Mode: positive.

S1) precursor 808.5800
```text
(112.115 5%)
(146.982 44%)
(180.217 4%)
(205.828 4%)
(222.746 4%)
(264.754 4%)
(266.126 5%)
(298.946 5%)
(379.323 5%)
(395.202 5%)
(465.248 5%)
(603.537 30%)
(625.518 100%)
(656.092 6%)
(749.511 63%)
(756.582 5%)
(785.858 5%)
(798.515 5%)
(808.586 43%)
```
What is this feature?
Ion formula probably C44H84NNaO8P+. Likely class: Glycerophospholipids. Confidence 0.64. Observed at 20.9 min.
Peak assignments: 808.586 C44H84NNaO8P+ (precursor) | 749.511 C41H75NaO8P+ (loss of C3H9N) | 603.537 C39H71O4+ | 379.323 C24H43O3+ | 146.982 C2H5NaO4P+

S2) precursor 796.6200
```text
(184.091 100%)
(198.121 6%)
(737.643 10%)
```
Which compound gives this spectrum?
Ion formula probably C46H87NO7P+. A better scan would help confirm this. Some main peaks are unassigned, so the spectrum may be mixed. Observed at 20.9 min.

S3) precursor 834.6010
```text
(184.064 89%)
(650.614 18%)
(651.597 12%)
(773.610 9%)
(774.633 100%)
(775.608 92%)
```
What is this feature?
Ion formula probably C48H85NO8P+. A better scan would help confirm this. Observed at 19.8 min.

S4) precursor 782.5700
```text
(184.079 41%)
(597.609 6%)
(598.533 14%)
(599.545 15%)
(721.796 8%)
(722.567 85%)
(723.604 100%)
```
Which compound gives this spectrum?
Ion formula C44H81NO8P+; adduct and structure open. A better scan would help confirm this. Observed at 19.0 min.

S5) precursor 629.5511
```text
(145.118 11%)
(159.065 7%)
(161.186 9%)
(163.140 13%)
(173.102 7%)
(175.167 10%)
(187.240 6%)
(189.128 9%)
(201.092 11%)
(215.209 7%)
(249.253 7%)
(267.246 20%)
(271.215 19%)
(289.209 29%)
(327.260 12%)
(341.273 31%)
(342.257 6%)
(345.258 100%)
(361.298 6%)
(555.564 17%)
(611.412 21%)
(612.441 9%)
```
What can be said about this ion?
Ion formula probably C41H73O4+. Observed at 18.0 min.

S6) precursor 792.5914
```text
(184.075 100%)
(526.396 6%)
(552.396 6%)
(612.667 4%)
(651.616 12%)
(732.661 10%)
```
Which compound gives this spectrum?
Probably PC O-38:6, C46H82NO7P, as [M+H]+. Confidence 0.81. Observed at 19.7 min.
Peak assignments: 184.075 C12H10NO+

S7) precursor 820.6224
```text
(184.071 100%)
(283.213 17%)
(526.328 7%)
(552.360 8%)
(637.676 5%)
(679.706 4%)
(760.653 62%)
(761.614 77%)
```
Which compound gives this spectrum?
Ion formula probably C48H87NO7P+. Observed at 21.6 min.

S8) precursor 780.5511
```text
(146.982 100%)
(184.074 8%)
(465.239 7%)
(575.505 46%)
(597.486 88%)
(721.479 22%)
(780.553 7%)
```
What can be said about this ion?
C42H80NNaO8P+; most likely C42H80NO8P as [M+Na]+. No structure assigned. Confidence 0.83. Observed at 19.1 min.
Peak assignments: 780.553 C42H80NNaO8P+ (precursor) | 721.479 C39H71NaO8P+ (loss of C3H9N) | 465.239 C23H39NaO6P+ | 146.982 C2H5NaO4P+

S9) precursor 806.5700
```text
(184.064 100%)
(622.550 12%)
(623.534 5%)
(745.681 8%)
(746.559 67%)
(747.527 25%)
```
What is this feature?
Ion formula probably C46H81NO8P+. Observed at 18.0 min.

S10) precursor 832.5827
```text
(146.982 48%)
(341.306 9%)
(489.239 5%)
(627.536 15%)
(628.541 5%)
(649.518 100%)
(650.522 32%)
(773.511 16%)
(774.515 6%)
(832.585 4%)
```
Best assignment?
Ion formula C46H84NNaO8P+; adduct and structure open. Confidence 0.91. Observed at 20.6 min.
Peak assignments: 832.585 C46H84NNaO8P+ (precursor) | 773.511 C43H75NaO8P+ (loss of C3H9N) | 627.536 C41H71O4+ | 489.239 C25H39NaO6P+ | 341.306 C21H41O3+ | 146.982 C2H5NaO4P+

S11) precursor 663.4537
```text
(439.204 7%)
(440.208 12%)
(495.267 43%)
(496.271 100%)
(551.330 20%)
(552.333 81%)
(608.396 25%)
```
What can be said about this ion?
Likely Tris(2,4-di-tert-butylphenyl)phosphate, CC(C)(C)c1ccc(OP(=O)(Oc2ccc(C(C)(C)C)cc2C(C)(C)C)Oc2ccc(C(C)(C)C)cc2C(C)(C)C)c(C(C)(C)C)c1 (C42H63O4P, [M+H]+). Observed at 21.1 min.

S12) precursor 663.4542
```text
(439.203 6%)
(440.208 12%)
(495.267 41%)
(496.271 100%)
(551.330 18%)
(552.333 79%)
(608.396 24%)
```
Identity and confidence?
Likely Tris(2,4-di-tert-butylphenyl)phosphate, CC(C)(C)c1ccc(OP(=O)(Oc2ccc(C(C)(C)C)cc2C(C)(C)C)Oc2ccc(C(C)(C)C)cc2C(C)(C)C)c(C(C)(C)C)c1 (C42H63O4P, [M+H]+). Observed at 21.2 min.

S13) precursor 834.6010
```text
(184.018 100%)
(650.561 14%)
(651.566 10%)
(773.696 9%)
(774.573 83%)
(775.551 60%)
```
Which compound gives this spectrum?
Ion formula probably C48H85NO8P+. Observed at 19.9 min.

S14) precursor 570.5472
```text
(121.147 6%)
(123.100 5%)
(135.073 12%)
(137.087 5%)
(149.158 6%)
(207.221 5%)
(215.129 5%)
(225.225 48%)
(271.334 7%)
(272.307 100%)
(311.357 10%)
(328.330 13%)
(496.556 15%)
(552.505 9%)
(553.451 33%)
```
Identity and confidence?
Ion formula probably C35H72NO4+. A better scan would help confirm this. Observed at 19.9 min.

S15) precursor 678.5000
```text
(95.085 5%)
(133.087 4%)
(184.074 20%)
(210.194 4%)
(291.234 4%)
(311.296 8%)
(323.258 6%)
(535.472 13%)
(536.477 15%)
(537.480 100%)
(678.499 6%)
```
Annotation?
Mass differences fit C2H8NO4P to 537.480. Low-mass fragments fit 95.085 C7H11+. Observed at 18.1 min.

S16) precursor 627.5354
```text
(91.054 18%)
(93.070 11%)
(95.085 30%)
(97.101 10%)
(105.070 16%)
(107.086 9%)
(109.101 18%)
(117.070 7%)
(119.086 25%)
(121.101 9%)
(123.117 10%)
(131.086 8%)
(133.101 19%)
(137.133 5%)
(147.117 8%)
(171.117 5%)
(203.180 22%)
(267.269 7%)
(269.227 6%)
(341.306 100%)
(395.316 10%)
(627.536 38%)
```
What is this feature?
Ion formula probably C41H71O4+. Observed at 17.2 min.
Peak assignments: 627.536 C41H71O4+ (precursor) | 395.316 C24H43O4+ | 341.306 C21H41O3+ | 269.227 C20H29+ | 267.269 C18H35O+ | 203.180 C15H23+ | 171.117 C13H15+ | 147.117 C11H15+ | 137.133 C10H17+ | 133.101 C10H13+ | 131.086 C10H11+ | 123.117 C9H15+ | 121.101 C9H13+ | 119.086 C9H11+ | 117.070 C9H9+ | 109.101 C8H13+ | 107.086 C8H11+ | 105.070 C8H9+ | 97.101 C7H13+ | 95.085 C7H11+ | 93.070 C7H9+ | 91.054 C7H7+

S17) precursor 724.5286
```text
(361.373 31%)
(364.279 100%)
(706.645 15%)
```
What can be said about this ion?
Ion formula probably C41H75NO7P+. A better scan would help confirm this. Observed at 20.2 min.

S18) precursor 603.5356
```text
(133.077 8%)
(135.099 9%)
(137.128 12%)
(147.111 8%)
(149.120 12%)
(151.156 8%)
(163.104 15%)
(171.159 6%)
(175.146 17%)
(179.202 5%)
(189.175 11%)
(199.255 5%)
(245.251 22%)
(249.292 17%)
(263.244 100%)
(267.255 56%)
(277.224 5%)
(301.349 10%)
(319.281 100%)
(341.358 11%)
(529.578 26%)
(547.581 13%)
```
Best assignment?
Ion formula probably C39H71O4+. A better scan would help confirm this. Observed at 17.4 min.

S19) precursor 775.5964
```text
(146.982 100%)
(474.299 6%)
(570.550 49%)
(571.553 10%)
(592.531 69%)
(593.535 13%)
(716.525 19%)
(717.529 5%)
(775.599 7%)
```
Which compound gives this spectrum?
Ion formula probably C42H84N2O8P+. A better scan would help confirm this. Confidence 0.80. Observed at 19.3 min.
Peak assignments: 775.599 C42H84N2O8P+ (precursor) | 716.525 C39H75NO8P+ (loss of C3H9N) | 592.531 C37H70NO4+ (loss of C5H14NO4P) | 474.299 C24H45NO6P+

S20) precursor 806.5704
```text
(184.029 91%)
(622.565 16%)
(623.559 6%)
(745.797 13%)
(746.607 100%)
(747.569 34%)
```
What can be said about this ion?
Ion formula probably C46H81NO8P+. A better scan would help confirm this. Observed at 17.8 min.

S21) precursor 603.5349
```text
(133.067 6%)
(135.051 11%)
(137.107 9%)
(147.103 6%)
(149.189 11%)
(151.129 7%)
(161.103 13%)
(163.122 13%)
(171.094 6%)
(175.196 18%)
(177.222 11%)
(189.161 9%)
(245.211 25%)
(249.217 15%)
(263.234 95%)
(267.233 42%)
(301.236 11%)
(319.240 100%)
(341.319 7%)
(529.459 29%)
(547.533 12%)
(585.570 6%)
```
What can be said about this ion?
Ion formula probably C39H71O4+. Observed at 21.3 min.

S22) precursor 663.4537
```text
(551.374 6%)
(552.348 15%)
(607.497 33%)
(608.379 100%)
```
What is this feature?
Ion formula C42H64O4P+; adduct and structure open. A better scan would help confirm this. Some main peaks are unassigned, so the spectrum may be mixed. Observed at 21.1 min.

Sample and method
Source: Homo sapiens
MS platform: LTQ Velos ETD
Preparation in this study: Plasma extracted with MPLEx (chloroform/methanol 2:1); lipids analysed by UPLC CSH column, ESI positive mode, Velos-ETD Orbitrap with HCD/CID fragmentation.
Method: LC-MS/MS lipidomics, positive mode
Material: blood plasma
Title: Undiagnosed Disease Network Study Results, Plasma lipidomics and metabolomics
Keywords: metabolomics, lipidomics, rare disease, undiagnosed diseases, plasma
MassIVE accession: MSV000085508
